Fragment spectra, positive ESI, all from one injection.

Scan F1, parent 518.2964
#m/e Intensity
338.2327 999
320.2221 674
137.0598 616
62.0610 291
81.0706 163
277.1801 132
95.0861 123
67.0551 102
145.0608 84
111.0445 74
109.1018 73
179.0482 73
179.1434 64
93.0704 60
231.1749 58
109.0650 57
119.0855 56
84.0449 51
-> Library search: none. Ranked ion formulas (unconfirmed): C25H44NO10+, score 0.50. Mass differences fit C6H12O6 to 338.2327. By mass alone: 145.0608 C5H9N2O3+, 137.0598 C8H9O2+, 119.0855 C9H11+, 111.0445 C6H7O2+, 109.1018 C8H13+, 109.0650 C7H9O+, 95.0861 C7H11+, 93.0704 C7H9+, 84.0449 C4H6NO+. Collision energy 27.5.

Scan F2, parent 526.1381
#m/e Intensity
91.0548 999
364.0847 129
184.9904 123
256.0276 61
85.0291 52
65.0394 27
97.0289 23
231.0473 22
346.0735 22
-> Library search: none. Ranked ion formulas (unconfirmed): C23H28NO11S+, score 0.28. Mass differences fit C6H10O5 to 364.0847. By mass alone: 91.0548 C7H7+. Possible markers: 91.0548 (benzyl or tropylium). Collision energy 27.5.

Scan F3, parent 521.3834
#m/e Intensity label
227.1278 999 C12H19O4+
163.1118 537 C11H15O+
95.0860 509 C7H11+
521.3855 491 C31H53O6+ precursor
135.1169 393 C10H15+
81.0705 351 C6H9+
93.0704 344 C7H9+
67.0550 338 C5H7+
57.0707 282 C4H9+
79.0549 243 C6H7+
145.1012 219 C11H13+
107.0860 217 C8H11+
55.0551 188 C4H7+
71.0863 183 C5H11+
83.0861 162 C6H11+
109.1015 150 C8H13+
121.1014 135 C9H13+
181.1221 133 C11H17O2+
-> Best ion formula, uncertain: C31H53O6+. Confidence 0.81. Collision energy 27.5.

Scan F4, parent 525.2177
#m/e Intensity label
93.0704 999 C7H9+
169.1224 921 C10H17O2+
81.0706 624 C6H9+
111.0808 505 C7H11O+
191.0818 372
105.0703 317 C8H9+
151.1118 312 C10H15O+
387.1337 284
59.0500 282 C3H7O+
85.0291 275 C4H5O2+
263.0731 259
91.0549 243 C7H7+
187.1333 227 C10H19O3+
356.1360 220
325.1403 211
133.1013 190 C10H13+
243.0900 183
121.1016 164 C9H13+
-> Likely formula C22H36O14 ([M+H]+, ion C22H37O14+). Confidence 0.84. Collision energy 27.5.

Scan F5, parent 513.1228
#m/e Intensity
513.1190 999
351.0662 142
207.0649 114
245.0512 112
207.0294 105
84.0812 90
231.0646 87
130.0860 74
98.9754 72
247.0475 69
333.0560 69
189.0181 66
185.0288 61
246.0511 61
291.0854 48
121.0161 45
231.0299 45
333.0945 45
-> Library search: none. Ranked ion formulas (unconfirmed): C16H26N4O13P+, score 0.46. Mass differences fit C12H20O10 to 189.0181. By mass alone: 130.0860 C6H12NO2+, 84.0812 C5H10N+. Possible markers: 84.0812 (lysine or pipecolate immonium). Collision energy 27.5.

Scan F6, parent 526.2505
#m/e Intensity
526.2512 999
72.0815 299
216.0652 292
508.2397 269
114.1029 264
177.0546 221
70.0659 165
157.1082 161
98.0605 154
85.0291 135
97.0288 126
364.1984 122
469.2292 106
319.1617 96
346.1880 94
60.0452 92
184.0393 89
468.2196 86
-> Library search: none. No formula scored well. Mass differences fit H2O to 508.2397, C6H10O5 to 364.1984, C6H12O6 to 346.1880. By mass alone: 157.1082 C6H13N4O+, 114.1029 C5H12N3+, 98.0605 C5H8NO+, 97.0288 C5H5O2+. Collision energy 27.5.

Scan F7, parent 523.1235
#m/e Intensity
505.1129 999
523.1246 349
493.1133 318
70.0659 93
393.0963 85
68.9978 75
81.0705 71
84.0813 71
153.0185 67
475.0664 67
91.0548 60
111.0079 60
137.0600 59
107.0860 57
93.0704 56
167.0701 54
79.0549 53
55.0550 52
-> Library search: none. No formula scored well. Mass differences fit H2O to 505.1129, CH2O to 493.1133. By mass alone: 137.0600 C8H9O2+, 111.0079 C5H3O3+, 107.0860 C8H11+, 93.0704 C7H9+, 91.0548 C7H7+, 84.0813 C5H10N+. Collision energy 27.5.

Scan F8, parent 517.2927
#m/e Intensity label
113.0002 999 CH6O4P+
405.2999 573 C25H41O4+
331.2632 428 C22H35O2+
179.1432 317 C12H19O+
123.0807 247 C8H11O+
81.0706 230 C6H9+
95.0861 175 C7H11+
67.0550 165 C5H7+
119.0857 147 C9H11+
135.0806 133 C9H11O+
93.0705 130 C7H9+
109.0652 129 C7H9O+
107.0860 128 C8H11+
105.0703 126 C8H9+
187.0366 120 C4H12O6P+
69.0707 117 C5H9+
133.1013 106 C10H13+
79.0548 105 C6H7+
-> Best ion formula, uncertain: C26H46O8P+. Confidence 0.67. Collision energy 27.5.

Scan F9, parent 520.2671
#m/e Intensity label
335.2579 999 C21H35O3+
67.0551 385 C5H7+
81.0705 324 C6H9+
184.0735 270 C5H15NO4P+
95.0861 249 C7H11+
93.0704 220 C7H9+
79.0550 197 C6H7+
86.0971 128 C5H12N+
69.0706 122 C5H9+
55.0551 112 C4H7+
185.0774 96
107.0859 95 C8H11+
91.0547 90 C7H7+
124.9999 90 C2H6O4P+
109.1014 87 C8H13+
57.0344 82 C3H5O+
186.0775 75
105.0704 72 C8H9+
-> Tentatively the lipid LPS 18:3 (C24H42NO9P, [M+H]+). Confidence 0.51. Collision energy 27.5.

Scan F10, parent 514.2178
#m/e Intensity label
140.0706 999 C7H10NO2+
482.1923 899 C25H28N3O7+ (loss of CH4O)
313.1182 674 C17H17N2O4+
174.0551 663 C10H8NO2+
122.0602 481 C7H8NO+
146.0600 464 C9H8NO+
341.1130 428 C18H17N2O5+
108.0447 304 C6H6NO+
168.0657 256 C8H10NO3+
204.0655 245 C11H10NO3+
331.1293 188 C17H19N2O5+
206.0811 180 C11H12NO3+
94.0656 167 C6H8N+
172.0392 156 C10H6NO2+
191.0577 145 C10H9NO3+•
373.1403 115 C19H21N2O6+
285.1235 108 C16H17N2O3+
299.1032 102 C16H15N2O4+
-> Best ion formula, uncertain: C26H32N3O8+. Confidence 0.59. Collision energy 27.5.

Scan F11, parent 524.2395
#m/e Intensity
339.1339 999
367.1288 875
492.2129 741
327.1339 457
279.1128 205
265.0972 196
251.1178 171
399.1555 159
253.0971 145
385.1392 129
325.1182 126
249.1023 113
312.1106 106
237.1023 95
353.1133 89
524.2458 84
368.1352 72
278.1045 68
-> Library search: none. Ranked ion formulas (unconfirmed): C28H34N3O7+, score 0.35. Mass differences fit CH4O to 492.2129. Collision energy 27.5.

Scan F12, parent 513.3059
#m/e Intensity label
81.0706 999 C6H9+
67.0550 934 C5H7+
95.0861 877 C7H11+
337.2741 557 C21H37O3+
85.0291 555 C4H5O2+
93.0704 385 C7H9+
109.1015 383 C8H13+
69.0707 379 C5H9+
79.0550 358 C6H7+
97.0290 321 C5H5O2+
141.0182 303 C6H5O4+
57.0344 298 C3H5O+
83.0861 295 C6H11+
263.2373 287 C18H31O+
55.0551 264 C4H7+
121.1014 256 C9H13+
91.0548 245 C7H7+
107.0860 228 C8H11+
-> [M+H-H2O]+ of C27H46O10; a weak lead is CCCCCCCCC=CCCCCCCCC(=O)OCC(O)COC(=O)CC(O)(CC(=O)O)C(=O)O or something close to it. Likely class: Fatty Acyls. Confidence 0.50. Collision energy 27.5.

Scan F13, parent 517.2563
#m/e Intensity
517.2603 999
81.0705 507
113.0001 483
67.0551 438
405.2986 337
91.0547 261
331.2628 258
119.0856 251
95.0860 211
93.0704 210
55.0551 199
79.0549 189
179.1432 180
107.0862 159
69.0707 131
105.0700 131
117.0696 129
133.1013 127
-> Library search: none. No formula scored well. By mass alone: 133.1013 C10H13+, 119.0856 C9H11+, 117.0696 C9H9+, 105.0700 C8H9+, 95.0860 C7H11+, 93.0704 C7H9+, 91.0547 C7H7+. Possible markers: 91.0547 (benzyl or tropylium). Collision energy 27.5.

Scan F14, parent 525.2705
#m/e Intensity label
72.0815 999 C4H10N+
454.1971 312 C24H28N3O6+ (loss of C4H9N)
174.1278 277 C12H16N+
245.1285 214 C14H17N2O2+
118.0653 159 C8H8N+
55.0551 144 C4H7+
146.0600 138 C9H8NO+
91.0548 118 C7H7+
120.0811 116 C8H10N+
136.0759 89 C8H10NO+
508.2451 82 C28H34N3O6+ (loss of NH3)
164.0706 59 C9H10NO2+
228.1019 59 C14H14NO2+
127.0867 55 C6H11N2O+
182.0812 52 C9H12NO3+
218.1423 51
369.1810 50 C21H25N2O4+
219.1492 46 C13H19N2O+
-> Likely formula C28H36N4O6 ([M+H]+, ion C28H37N4O6+). Confidence 0.83. Collision energy 27.5.

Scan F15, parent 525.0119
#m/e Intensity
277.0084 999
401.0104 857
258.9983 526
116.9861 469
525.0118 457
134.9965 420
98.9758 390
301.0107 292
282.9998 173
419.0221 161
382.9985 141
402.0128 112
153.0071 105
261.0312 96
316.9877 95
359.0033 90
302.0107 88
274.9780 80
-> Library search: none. No formula scored well. Collision energy 27.5.

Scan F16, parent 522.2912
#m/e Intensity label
81.0705 999 C6H9+
119.0859 831 C9H11+
135.1170 713 C10H15+
203.1794 599 C15H23+
105.0706 535 C8H9+
93.0704 519 C7H9+
107.0858 518 C8H11+
133.1016 390 C10H13+
97.0290 376 C5H5O2+
221.1903 370 C15H25O+
95.0861 365 C7H11+
109.1016 333 C8H13+
85.0291 317 C4H5O2+
328.2565 272
79.0549 270 C6H7+
67.0551 267 C5H7+
137.0600 227 C8H9O2+
123.1172 202 C9H15+
-> Likely formula C24H40O11 ([M+NH4]+, ion C24H44NO11+). Confidence 0.90. Collision energy 27.5.

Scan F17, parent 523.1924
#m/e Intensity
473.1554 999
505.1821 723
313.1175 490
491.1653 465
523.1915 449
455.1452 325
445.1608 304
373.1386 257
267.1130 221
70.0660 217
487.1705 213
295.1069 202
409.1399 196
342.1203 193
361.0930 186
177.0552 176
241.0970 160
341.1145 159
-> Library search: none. Ranked ion formulas (unconfirmed): C24H31N2O11+, score 0.86. Assuming C24H31N2O11+: peaks explained: 505.1821 C24H29N2O10+, 491.1653 C23H27N2O10+, 487.1705 C24H27N2O9+, 473.1554 C23H25N2O9+, 455.1452 C23H23N2O8+, 445.1608 C22H25N2O8+, 409.1399 C22H21N2O6+, 373.1386 C19H21N2O6+, 361.0930 C18H17O8+, 341.1145 C18H17N2O5+, 313.1175 C17H17N2O4+, 295.1069 C17H15N2O3+, 267.1130 C16H15N2O2+, 241.0970 C14H13N2O2+, 177.0552 C10H9O3+, 70.0660 C4H8N+. Mass differences fit H2O to 505.1821. Collision energy 27.5.

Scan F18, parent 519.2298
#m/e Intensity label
72.0815 999 C4H10N+
293.1822 699 C11H25N4O5+
349.1716 619 C13H25N4O7+
114.1029 610 C5H12N3+
187.1190 507 C7H15N4O2+
177.0546 436 C10H9O3+
128.0708 325 C6H10NO2+
131.1293 313 C5H15N4+
519.2287 301 C21H35N4O11+ precursor
70.0659 255 C4H8N+
85.0290 231 C4H5O2+
60.0564 206
85.0401 206 C3H5N2O+
157.1087 206 C6H13N4O+
97.0288 199 C5H5O2+
485.2241 199
98.0604 196 C5H8NO+
469.2321 190
-> Best ion formula, uncertain: C21H35N4O11+. Confidence 0.63. Collision energy 27.5.

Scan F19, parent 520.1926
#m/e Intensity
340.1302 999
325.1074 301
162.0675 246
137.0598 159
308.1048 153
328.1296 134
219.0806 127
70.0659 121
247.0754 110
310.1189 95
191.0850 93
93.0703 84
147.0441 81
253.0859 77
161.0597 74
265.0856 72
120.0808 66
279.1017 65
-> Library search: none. Ranked ion formulas (unconfirmed): C24H30N3O10+, score 0.46. Mass differences fit C6H12O6 to 340.1302. By mass alone: 137.0598 C8H9O2+, 120.0808 C8H10N+, 93.0703 C7H9+. Collision energy 27.5.

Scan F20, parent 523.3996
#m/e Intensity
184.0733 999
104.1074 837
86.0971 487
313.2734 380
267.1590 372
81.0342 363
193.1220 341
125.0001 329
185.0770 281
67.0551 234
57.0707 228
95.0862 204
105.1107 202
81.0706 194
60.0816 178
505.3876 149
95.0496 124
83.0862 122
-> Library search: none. No formula scored well. By mass alone: 104.1074 C5H14NO+, 95.0496 C6H7O+. Possible markers: 104.1074 (choline). Collision energy 27.5.

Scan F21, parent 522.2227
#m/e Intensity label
72.0815 999 C4H10N+
113.0713 735 C5H9N2O+
189.0693 439
161.0743 266 C6H13N2OS+
217.0821 172 C8H13N2O5+
215.1030 118 C9H15N2O4+
316.1506 102 C13H22N3O6+
130.0501 84 C5H8NO3+
120.0658 83 C4H10NO3+
235.0929 79 C8H15N2O6+
55.0551 78 C4H7+
56.0503 76 C3H6N+
68.0501 65 C4H6N+
243.1161 61
288.1376 60 C12H22N3O3S+
61.0114 58 C2H5S+
104.0531 55 C4H10NS+
74.0609 46 C3H8NO+
-> Best ion formula, uncertain: C20H36N5O9S+. Confidence 0.59. Collision energy 27.5.
Chance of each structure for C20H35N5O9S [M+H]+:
CSCCC(N)C(=O)NCC(=O)NC(C(=O)NC(C(=O)NC(CC(=O)O)C(=O)O)C(C)O)C(C)C (in silico): 0.08
CSCCC(NC(=O)C(N)C(C)C)C(=O)NCC(=O)NC(CC(=O)O)C(=O)NC(C(=O)O)C(C)O (in silico): 0.03
other: 0.89

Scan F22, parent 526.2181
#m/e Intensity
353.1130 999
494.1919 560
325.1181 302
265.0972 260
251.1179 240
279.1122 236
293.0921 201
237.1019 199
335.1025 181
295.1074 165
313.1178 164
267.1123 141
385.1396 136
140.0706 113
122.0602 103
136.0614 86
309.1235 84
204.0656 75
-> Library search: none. Ranked ion formulas (unconfirmed): C27H32N3O8+, score 0.40. Mass differences fit CH4O to 494.1919. By mass alone: 140.0706 C7H10NO2+, 136.0614 C5H6N5+, 122.0602 C7H8NO+. Collision energy 27.5.

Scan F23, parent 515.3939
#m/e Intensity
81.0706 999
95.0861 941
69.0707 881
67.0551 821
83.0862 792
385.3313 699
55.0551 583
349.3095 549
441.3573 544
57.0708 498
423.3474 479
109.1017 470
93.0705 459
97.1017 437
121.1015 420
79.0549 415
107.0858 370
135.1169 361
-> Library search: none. No formula scored well. By mass alone: 135.1169 C10H15+, 121.1015 C9H13+, 109.1017 C8H13+, 107.0858 C8H11+, 97.1017 C7H13+, 95.0861 C7H11+. Collision energy 27.5.

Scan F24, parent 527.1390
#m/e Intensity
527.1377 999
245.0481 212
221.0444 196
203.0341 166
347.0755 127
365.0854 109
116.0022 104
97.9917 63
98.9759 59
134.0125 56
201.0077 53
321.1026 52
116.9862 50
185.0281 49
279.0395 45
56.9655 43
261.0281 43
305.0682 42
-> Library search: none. No formula scored well. Mass differences fit C6H10O5 to 365.0854, C6H12O6 to 347.0755, C12H20O10 to 203.0341. Collision energy 27.5.

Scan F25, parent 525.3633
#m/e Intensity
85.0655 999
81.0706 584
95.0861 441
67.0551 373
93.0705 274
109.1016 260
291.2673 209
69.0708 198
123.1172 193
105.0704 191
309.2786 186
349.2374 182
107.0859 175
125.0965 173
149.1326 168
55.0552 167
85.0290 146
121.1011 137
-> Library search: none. No formula scored well. By mass alone: 149.1326 C11H17+, 125.0965 C8H13O+, 123.1172 C9H15+, 121.1011 C9H13+, 109.1016 C8H13+, 107.0859 C8H11+, 105.0704 C8H9+, 95.0861 C7H11+. Collision energy 27.5.

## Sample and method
Organism listed for the study: Albizia julibrissin
Acquired on: Q Exactive
Title: Reference metabolome of Albizia julibrissin, several tissues, redundant spectra removed
